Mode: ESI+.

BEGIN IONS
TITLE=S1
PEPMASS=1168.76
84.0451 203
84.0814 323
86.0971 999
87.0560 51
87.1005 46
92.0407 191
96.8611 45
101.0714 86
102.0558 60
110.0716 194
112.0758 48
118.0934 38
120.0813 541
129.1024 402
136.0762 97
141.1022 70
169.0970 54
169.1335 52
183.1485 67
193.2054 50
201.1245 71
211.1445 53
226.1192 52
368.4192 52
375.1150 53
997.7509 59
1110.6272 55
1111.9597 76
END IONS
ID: Low-mass fragments fit 136.0762 C8H10NO+, 110.0716 C5H8N3+, 102.0558 C4H8NO2+, 101.0714 C4H9N2O+, 87.0560 C3H7N2O+, 86.0971 C5H12N+, 84.0814 C5H10N+, 84.0451 C4H6NO+. No confident formula. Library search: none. RT 10.4 min.

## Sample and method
Organism: Nostoc punctiforme
Instrument: Q Exactive
Preparation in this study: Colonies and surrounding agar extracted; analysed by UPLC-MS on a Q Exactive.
Sample: strain: ATCC 29133 (PCC 73102); genotype: pks2 knockout
Project: Nostoc punctiforme ATCC 29133
